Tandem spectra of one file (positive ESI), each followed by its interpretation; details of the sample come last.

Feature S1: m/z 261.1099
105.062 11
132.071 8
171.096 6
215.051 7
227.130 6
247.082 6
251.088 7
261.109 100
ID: Best ion formula, uncertain: C15H17O4+. This scan alone may not settle the call. Eluted at 53 s.

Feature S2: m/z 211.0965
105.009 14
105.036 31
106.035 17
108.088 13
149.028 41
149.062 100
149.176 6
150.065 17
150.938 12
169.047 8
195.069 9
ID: The ion is C11H15O4+. This scan alone may not settle the call. Some main peaks are unassigned, so the spectrum may be mixed. Eluted at 74 s.

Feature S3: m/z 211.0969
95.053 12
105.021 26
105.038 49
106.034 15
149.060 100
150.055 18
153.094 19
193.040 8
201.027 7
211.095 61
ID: The ion is C11H15O4+. This scan alone may not settle the call. Eluted at 73 s.

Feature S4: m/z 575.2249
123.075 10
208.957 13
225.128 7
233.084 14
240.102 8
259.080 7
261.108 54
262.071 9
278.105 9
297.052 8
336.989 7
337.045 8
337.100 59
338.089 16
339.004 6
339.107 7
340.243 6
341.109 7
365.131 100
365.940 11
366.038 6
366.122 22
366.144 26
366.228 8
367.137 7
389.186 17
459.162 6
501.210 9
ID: Best ion formula, uncertain: C31H36NaO9+. This scan alone may not settle the call. Some main peaks are unassigned, so the spectrum may be mixed. Eluted at 64 s.

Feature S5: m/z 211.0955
98.988 6
105.035 38
107.075 4
149.060 100 C9H9O2+ (*CCOC(=O)c1ccccc1)
150.046 9
150.068 4
181.041 5
184.098 5
185.070 5
193.090 10
193.121 6
195.125 5
211.096 29 C11H15O4+ (precursor)
ID: Likely 2-(2-Hydroxyethoxy)ethyl benzoate, O=C(OCCOCCO)c1ccccc1 (C11H14O4, [M+H]+). This scan alone may not settle the call. Eluted at 60 s.
Chance of each structure for C11H14O4 [M+H]+: 2-(2-Hydroxyethoxy)ethyl benzoate, O=C(OCCOCCO)c1ccccc1 0.77; something else 0.23

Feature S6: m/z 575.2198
192.062 9
197.064 8 C6H13O7+
222.036 5
229.115 12
233.082 21 C13H13O4+
261.099 28 C11H17O7+
261.125 23
262.064 5
280.125 8
291.146 6 C13H23O7+
323.790 7
337.049 19
337.103 90 C18H18NaO5+
338.106 17
339.110 15
345.082 11
348.890 8
351.046 5
365.091 15 C17H17O9+
365.133 100 C20H22NaO5+
366.112 8
366.141 15
388.123 6
399.049 5
403.060 12
445.044 7
547.016 8
549.160 6
ID: Likely formula C31H36O9 ([M+Na]+, ion C31H36NaO9+). This scan alone may not settle the call. Eluted at 66 s.

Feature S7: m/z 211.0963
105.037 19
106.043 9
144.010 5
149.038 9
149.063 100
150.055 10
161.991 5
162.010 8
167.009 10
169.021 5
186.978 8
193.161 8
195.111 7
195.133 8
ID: The ion is C11H15O4+. This scan alone may not settle the call. Some main peaks are unassigned, so the spectrum may be mixed. Eluted at 56 s.

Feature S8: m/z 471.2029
139.022 8 C3H7O6+
161.017 8
225.061 5 C7H13O8+
233.074 10
261.110 17
262.114 6
283.125 6
321.183 8
326.106 6
335.184 7
337.042 7
337.106 100 C18H18NaO5+
338.065 6
338.107 34
339.090 13
378.093 4
390.100 10
394.061 7
409.018 8
423.212 6
ID: Best ion formula, uncertain: C24H32NaO8+. This scan alone may not settle the call. Eluted at 62 s.

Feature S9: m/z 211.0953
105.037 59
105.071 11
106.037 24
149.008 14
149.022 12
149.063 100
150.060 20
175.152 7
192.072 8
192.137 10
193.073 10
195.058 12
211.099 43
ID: The ion is C11H15O4+. This scan alone may not settle the call. Some main peaks are unassigned, so the spectrum may be mixed. Eluted at 62 s.

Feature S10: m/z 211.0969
105.001 9
105.034 42 C7H5O+ benzoyl
137.025 6 C7H5O3+
149.025 8 C8H5O3+
149.059 100 C9H9O2+ (*CCOC(=O)c1ccccc1)
150.034 7
150.063 7
165.026 5
193.121 6
195.069 7
195.106 8
200.082 7
203.070 7
211.098 29 C11H15O4+ (precursor)
ID: Likely 2-(2-Hydroxyethoxy)ethyl benzoate, O=C(OCCOCCO)c1ccccc1 (C11H14O4, [M+H]+). Class: Benzene and substituted derivatives. This scan alone may not settle the call. Eluted at 58 s.
Chance of each structure for C11H14O4 [M+H]+: 2-(2-Hydroxyethoxy)ethyl benzoate, O=C(OCCOCCO)c1ccccc1 0.77; something else 0.23

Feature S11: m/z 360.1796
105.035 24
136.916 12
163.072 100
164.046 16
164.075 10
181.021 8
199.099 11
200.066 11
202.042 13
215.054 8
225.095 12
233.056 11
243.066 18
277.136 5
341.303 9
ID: Best ion formula, uncertain: C20H26NO5+. Some main peaks are unassigned, so the spectrum may be mixed. Eluted at 63 s.

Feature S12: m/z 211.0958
95.086 15 C7H11+
105.036 59
144.006 12
149.060 100 C9H9O2+ (*CCOC(=O)c1ccccc1)
150.063 15
193.092 13
195.064 10 C10H11O4+
195.136 7
211.097 51 C11H15O4+ (precursor)
ID: Likely 2-(2-Hydroxyethoxy)ethyl benzoate, O=C(OCCOCCO)c1ccccc1 (C11H14O4, [M+H]+). Class: Benzene and substituted derivatives. This scan alone may not settle the call. Eluted at 75 s.
Chance of each structure for C11H14O4 [M+H]+: 2-(2-Hydroxyethoxy)ethyl benzoate, O=C(OCCOCCO)c1ccccc1 0.76; something else 0.24

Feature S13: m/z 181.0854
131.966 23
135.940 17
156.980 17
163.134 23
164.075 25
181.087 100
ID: Best ion formula, uncertain: C10H13O3+. Eluted at 73 s.

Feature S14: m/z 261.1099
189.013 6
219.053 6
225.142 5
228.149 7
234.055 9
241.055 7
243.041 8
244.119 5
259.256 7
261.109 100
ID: Best ion formula, uncertain: C15H17O4+. This scan alone may not settle the call. Eluted at 54 s.

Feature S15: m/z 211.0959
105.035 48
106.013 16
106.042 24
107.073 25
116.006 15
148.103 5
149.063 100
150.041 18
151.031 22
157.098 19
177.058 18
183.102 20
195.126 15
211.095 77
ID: Best ion formula, uncertain: C11H15O4+. Some main peaks are unassigned, so the spectrum may be mixed. Eluted at 54 s.

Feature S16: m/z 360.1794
105.033 8 C7H5O+
111.843 12
149.065 9
157.085 7 C8H13O3+
163.048 13
163.075 100 C10H11O2+
164.084 16
177.071 8 C14H9+
207.050 12
217.051 12 C12H9O4+
225.093 9 C15H13O2+
ID: [M+NH4]+ of C20H22O5; probably Di(propylene glycol) dibenzoate, CC(COCC(C)OC(=O)c1ccccc1)OC(=O)c1ccccc1 or a near isomer. Eluted at 62 s.
Chance of each structure for C20H22O5 [M+NH4]+: Di(propylene glycol) dibenzoate, CC(COCC(C)OC(=O)c1ccccc1)OC(=O)c1ccccc1 0.48; 2-(2-benzoyloxypropoxy)propyl benzoate, CC(COC(=O)c1ccccc1)OCC(C)OC(=O)c1ccccc1 0.19; 2-(1-benzoyloxypropan-2-yloxy)propyl benzoate, CC(COC(=O)c1ccccc1)OC(C)COC(=O)c1ccccc1 0.09; 3-(3-benzoyloxypropoxy)propyl benzoate, O=C(OCCCOCCCOC(=O)c1ccccc1)c1ccccc1 0.06; something else 0.18

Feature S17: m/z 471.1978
157.087 4 C8H13O3+
205.035 4 C7H9O7+
233.066 5
261.113 10 C15H17O4+
283.068 9
314.106 5
336.989 4
337.097 100
337.105 91 C18H18NaO5+
338.110 36
339.109 8
339.212 7
425.173 5
437.014 5
469.144 5
ID: Likely formula C24H32O8 ([M+Na]+, ion C24H32NaO8+). This scan alone may not settle the call. Eluted at 57 s.

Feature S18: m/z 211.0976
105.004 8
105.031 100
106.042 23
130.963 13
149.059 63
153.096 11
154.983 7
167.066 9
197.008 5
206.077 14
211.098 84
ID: The ion is C11H15O4+. This scan alone may not settle the call. Eluted at 52 s.

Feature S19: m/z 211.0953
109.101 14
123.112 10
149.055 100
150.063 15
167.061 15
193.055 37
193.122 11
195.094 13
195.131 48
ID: The ion is C11H15O4+. This scan alone may not settle the call. Some main peaks are unassigned, so the spectrum may be mixed. Eluted at 53 s.

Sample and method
Organism: Homo sapiens
MS platform: maXis
Study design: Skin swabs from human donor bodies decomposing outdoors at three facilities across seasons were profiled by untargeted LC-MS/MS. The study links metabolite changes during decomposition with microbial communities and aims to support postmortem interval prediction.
Clinical group: deceased
Treatment: decomposition of donor body outdoors
Material: skin swab
Extract: 80% methanol
Method: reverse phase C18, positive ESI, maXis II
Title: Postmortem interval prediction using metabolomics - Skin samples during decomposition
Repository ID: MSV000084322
